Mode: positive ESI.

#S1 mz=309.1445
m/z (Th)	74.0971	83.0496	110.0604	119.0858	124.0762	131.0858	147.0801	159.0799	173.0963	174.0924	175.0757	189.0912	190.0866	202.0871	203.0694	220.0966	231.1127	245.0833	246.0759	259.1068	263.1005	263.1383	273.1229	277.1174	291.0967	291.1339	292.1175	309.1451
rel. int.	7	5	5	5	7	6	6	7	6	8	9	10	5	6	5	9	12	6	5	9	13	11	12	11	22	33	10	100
ann	C4H12N+	C5H7O+	C6H8NO+	C9H11+	C7H10NO+	C10H11+	C10H11O+	C11H11O+	C12H13O+	C11H12NO+	C11H11O2+	C12H13O2+	C11H12NO2+	C12H12NO2+	-	C12H14NO3+ (loss of C3H7NO2)	C13H15N2O2+ (loss of C2H6O3)	-	C13H12NO4+ (loss of C2H9NO)	-	-	-	-	-	-	C15H19N2O4+ (loss of H2O)	-	precursor
ID: Ion C15H21N2O5+, likely [M+H]+ of C15H20N2O5; structure open. tR 1.9 min.

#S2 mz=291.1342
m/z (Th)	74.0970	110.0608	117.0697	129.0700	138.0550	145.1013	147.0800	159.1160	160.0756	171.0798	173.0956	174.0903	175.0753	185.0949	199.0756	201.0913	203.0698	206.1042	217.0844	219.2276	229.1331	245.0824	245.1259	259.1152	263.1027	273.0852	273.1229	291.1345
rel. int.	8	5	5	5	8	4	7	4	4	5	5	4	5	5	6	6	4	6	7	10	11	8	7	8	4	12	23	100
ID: Ion C15H19N2O4+, likely [M+H]+ of C15H18N2O4; structure open. tR 1.9 min.

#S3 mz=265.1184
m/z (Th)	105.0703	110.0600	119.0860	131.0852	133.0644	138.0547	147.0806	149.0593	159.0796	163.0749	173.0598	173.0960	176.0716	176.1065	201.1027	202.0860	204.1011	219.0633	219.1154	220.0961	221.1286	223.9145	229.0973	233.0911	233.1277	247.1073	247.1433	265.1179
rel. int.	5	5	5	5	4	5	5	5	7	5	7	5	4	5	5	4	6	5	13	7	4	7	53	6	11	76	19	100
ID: Composition C13H17N2O4+; not identified further. tR 2.0 min.

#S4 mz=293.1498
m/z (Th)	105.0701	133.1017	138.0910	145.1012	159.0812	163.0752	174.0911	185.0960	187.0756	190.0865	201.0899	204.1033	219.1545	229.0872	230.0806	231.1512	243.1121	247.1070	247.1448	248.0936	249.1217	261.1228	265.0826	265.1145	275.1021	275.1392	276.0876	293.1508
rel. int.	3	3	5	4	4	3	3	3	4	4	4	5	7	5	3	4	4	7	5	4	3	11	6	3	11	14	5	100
ann	C8H9+	C10H13+	C8H12NO+	C11H13+	C11H11O+	C10H11O2+	C11H12NO+	C13H13O+	C12H11O2+	C11H12NO2+	-	C12H14NO2+ (loss of C3H7NO2)	-	C14H13O3+ (loss of CH8N2O)	-	-	-	-	C14H19N2O2+ (loss of CH2O2)	-	-	-	-	-	-	C15H19N2O3+ (loss of H2O)	-	precursor
ID: Ion C15H21N2O4+, likely [M+H]+ of C15H20N2O4; structure open. tR 1.9 min.

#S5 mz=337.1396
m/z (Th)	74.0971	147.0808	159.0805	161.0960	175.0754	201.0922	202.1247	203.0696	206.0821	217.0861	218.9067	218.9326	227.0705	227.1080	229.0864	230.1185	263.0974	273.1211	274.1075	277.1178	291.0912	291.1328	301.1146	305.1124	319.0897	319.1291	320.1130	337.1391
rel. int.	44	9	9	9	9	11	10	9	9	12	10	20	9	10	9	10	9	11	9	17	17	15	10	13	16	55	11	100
ann	C4H12N+	C10H11O+	C11H11O+	C11H13O+	C11H11O2+	C13H13O2+	-	-	C11H12NO3+	C13H13O3+	-	-	C14H11O3+	C15H15O2+	C14H13O3+	C14H16NO2+	-	C12H19NO6+•	C15H16NO4+ (loss of CH5NO2)	-	-	-	-	-	-	C16H19N2O5+ (loss of H2O)	C16H18NO6+ (loss of NH3)	precursor
ID: Ion C16H21N2O6+, likely [M+H]+ of C16H20N2O6; structure open. A better scan would help confirm this. tR 1.9 min.

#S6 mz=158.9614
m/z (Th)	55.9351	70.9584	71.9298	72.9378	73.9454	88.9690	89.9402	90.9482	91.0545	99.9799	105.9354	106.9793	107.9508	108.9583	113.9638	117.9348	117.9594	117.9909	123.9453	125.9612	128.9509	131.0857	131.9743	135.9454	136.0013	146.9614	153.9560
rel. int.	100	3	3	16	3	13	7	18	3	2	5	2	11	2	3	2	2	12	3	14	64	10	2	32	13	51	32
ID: Likely inorganic or metal-containing ion. tR 2.0 min.

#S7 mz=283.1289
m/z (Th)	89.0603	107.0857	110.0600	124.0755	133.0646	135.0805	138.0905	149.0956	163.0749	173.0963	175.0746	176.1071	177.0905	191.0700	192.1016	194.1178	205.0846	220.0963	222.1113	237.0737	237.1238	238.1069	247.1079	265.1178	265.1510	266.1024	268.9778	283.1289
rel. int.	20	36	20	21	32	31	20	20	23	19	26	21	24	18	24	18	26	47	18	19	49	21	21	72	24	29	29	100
ann	C4H9O2+	C8H11+	C6H8NO+	C7H10NO+	C9H9O+	C9H11O+	-	C10H13O+	C10H11O2+	C12H13O+	-	C11H14NO+	-	C11H11O3+ (loss of C2H8N2O2)	C11H14NO2+ (loss of C2H5NO3)	C11H16NO2+ (loss of C2H3NO3)	-	-	-	-	C12H17N2O3+ (loss of CH2O2)	-	C13H15N2O3+ (loss of 2 H2O)	-	-	C13H16NO5+ (loss of NH3)	-	precursor
ID: Composition C13H19N2O5+; not identified further. tR 1.9 min.

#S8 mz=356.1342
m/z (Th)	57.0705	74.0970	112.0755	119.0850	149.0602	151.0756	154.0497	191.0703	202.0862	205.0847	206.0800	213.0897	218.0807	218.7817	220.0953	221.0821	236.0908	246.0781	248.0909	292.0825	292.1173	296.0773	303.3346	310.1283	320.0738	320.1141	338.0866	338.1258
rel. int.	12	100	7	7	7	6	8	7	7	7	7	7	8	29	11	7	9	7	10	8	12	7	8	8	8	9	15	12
ann	C4H9+	C4H12N+	C6H10NO+	C9H11+	C9H9O2+	C9H11O2+	C7H8NO3+	C11H11O3+	C12H12NO2+	-	-	-	-	-	-	C12H13O4+	-	-	-	C14H14NO6+ (loss of C2H8O2)	-	C13H14NO7+ (loss of C3H8O)	-	-	-	C16H18NO6+ (loss of 2 H2O)	-	-
ID: Best ion formula, uncertain: C16H22NO8+. A better scan would help confirm this. tR 2.0 min.

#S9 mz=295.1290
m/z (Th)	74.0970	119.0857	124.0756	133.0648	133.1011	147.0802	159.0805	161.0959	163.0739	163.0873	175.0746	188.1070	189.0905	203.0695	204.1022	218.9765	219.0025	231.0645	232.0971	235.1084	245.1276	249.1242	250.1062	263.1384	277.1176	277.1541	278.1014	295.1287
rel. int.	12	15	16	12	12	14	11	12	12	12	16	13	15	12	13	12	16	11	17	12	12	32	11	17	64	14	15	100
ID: Ion C14H19N2O5+, likely [M+H]+ of C14H18N2O5; structure open. tR 2.0 min.

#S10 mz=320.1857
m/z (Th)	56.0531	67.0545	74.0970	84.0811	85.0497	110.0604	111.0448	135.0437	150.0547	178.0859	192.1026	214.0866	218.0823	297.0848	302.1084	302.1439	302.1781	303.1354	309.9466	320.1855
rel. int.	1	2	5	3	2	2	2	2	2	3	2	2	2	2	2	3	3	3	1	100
ann	-	C5H7+	C4H12N+	C5H10N+	-	C6H8NO+	C6H7O2+	C8H7O2+	C8H8NO2+	C10H12NO2+	C11H14NO2+	-	C12H12NO3+	-	-	-	-	-	-	precursor
ID: Ion C18H26NO4+, likely [M+H]+ of C18H25NO4; structure open. tR 2.0 min.

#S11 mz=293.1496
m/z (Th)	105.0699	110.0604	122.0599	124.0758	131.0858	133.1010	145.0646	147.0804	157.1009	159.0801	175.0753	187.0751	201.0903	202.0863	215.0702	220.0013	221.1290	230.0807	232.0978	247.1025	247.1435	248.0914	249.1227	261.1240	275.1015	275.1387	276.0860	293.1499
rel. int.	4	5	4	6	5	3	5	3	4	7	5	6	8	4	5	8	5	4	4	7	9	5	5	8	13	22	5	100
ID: Ion C15H21N2O4+, likely [M+H]+ of C15H20N2O4; structure open. tR 2.0 min.

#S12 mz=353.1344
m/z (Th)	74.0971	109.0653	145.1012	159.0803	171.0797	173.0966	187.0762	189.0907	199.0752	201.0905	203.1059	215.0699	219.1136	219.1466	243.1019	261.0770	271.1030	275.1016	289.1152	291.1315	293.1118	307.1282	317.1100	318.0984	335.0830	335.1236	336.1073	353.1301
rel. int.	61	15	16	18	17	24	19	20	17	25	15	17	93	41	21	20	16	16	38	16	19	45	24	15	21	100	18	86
ann	C4H12N+	C7H9O+	C11H13+	C11H11O+	-	C12H13O+	C12H11O2+	C12H13O2+	C13H11O2+	-	-	C13H11O3+	C12H15N2O2+	-	C15H15O3+	C14H13O5+ (loss of C2H8N2O2)	-	C11H17NO7+•	-	-	-	-	-	C16H16NO6+ (loss of H2O + NH3)	-	-	-	-
ID: Best ion formula, uncertain: C16H21N2O7+. A better scan would help confirm this. tR 2.0 min.

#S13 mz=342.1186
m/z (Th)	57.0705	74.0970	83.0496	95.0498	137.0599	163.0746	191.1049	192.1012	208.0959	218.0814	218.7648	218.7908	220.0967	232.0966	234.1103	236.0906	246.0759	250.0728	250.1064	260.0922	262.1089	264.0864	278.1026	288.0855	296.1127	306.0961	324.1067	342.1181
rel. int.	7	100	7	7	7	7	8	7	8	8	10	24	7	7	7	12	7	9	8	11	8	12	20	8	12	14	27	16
ann	C4H9+	C4H12N+	C5H7O+	C6H7O+	C8H9O2+	-	-	-	-	C12H12NO3+	-	-	C12H14NO3+	C13H14NO3+	-	-	C13H12NO4+ (loss of C2H8O4)	-	-	C14H14NO4+ (loss of CH6O4)	C14H16NO4+ (loss of CH4O4)	C13H14NO5+ (loss of C2H6O3)	C14H16NO5+ (loss of CH2O2 + H2O)	-	-	-	-	precursor
ID: Ion C15H20NO8+, likely [M+H]+ of C15H19NO8; structure open. tR 2.0 min.

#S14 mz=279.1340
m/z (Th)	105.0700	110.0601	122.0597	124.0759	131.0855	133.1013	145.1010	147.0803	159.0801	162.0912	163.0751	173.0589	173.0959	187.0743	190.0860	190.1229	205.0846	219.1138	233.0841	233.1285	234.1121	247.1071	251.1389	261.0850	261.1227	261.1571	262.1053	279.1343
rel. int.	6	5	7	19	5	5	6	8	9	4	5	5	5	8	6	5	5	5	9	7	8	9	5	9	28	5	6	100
ann	C8H9+	C6H8NO+	C7H8NO+	C7H10NO+	C10H11+	C10H13+	C11H13+	C10H11O+	C11H11O+	C10H12NO+	C10H11O2+	-	C12H13O+	-	C11H12NO2+ (loss of C3H7NO2)	C12H16NO+ (loss of C2H3NO3)	-	C12H15N2O2+ (loss of C2H4O2)	-	C13H17N2O2+ (loss of CH2O2)	-	-	C13H19N2O3+ (loss of CO)	-	-	-	-	precursor
ID: Best ion formula, uncertain: C14H19N2O4+. tR 2.0 min.
Chance of each structure for C14H18N2O4 [M+H]+: 0.14 C=CCC1(C(C)C#CC(C)O)C(=O)NC(=O)N(C)C1=O; 0.86 none of these

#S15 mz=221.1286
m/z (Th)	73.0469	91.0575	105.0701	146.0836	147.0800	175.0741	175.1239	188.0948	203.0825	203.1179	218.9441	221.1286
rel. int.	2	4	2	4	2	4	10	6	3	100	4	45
ann	-	-	-	-	-	-	C11H15N2+ (loss of CH2O2)	-	-	C12H15N2O+ (loss of H2O)	-	precursor
ID: Ion C12H17N2O2+, likely [M+H]+ of C12H16N2O2; structure open. tR 2.0 min.

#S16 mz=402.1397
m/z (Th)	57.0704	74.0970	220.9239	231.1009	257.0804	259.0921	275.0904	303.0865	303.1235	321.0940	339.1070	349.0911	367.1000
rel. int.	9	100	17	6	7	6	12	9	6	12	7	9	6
ann	C4H9+	C4H12N+	-	-	-	-	-	C16H15O6+ (loss of CH9NO4)	-	-	-	-	-
ID: Best ion formula, uncertain: C17H24NO10+. Another ion of the same compound would help confirm this. tR 2.0 min.

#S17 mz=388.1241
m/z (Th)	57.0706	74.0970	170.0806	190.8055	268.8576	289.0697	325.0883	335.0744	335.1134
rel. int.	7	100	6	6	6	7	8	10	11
ann	C4H9+	C4H12N+	-	-	-	-	-	-	-
ID: Best ion formula, uncertain: C16H22NO10+. Another ion of the same compound would help confirm this. tR 2.0 min.

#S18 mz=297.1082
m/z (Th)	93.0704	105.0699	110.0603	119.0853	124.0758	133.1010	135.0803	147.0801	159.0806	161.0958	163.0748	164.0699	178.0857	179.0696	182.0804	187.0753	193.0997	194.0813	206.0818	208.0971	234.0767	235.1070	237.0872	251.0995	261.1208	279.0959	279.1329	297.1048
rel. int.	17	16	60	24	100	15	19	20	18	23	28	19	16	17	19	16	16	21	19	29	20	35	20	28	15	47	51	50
ann	C7H9+	C8H9+	C6H8NO+	C9H11+	C7H10NO+	C10H13+	C9H11O+	C10H11O+	C11H11O+	C11H13O+	C10H11O2+	-	-	-	-	C12H11O2+	-	C10H12NO3+	C11H12NO3+ (loss of C2H5NO3)	C11H14NO3+ (loss of C2H3NO3)	C12H12NO4+ (loss of CH5NO2)	-	C11H13N2O4+ (loss of C2H4O2)	-	-	-	-	-
ID: Ion C13H17N2O6+, likely [M+H]+ of C13H16N2O6; structure open. tR 2.0 min.

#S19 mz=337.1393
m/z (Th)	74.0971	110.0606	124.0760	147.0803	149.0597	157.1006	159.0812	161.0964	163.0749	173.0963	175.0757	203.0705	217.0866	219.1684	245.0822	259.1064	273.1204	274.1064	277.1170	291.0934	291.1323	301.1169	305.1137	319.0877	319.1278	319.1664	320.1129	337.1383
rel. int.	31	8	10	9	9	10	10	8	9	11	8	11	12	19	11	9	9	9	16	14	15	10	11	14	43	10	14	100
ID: Losses from the precursor: NH3 to 320.1129, CH4O to 305.1137. By mass alone: 173.0963 C12H13O+, 124.0760 C7H10NO+, 110.0606 C6H8NO+, 74.0971 C4H12N+. tR 2.0 min.

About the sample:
Source given for the study: environmental samples
Mass spectrometer: Q Exactive
Sample metadata: setting: CTD cast seawater; material: seawater dissolved organic matter (PPL extract); method: LC-MS/MS positive mode, Q Exactive
Title: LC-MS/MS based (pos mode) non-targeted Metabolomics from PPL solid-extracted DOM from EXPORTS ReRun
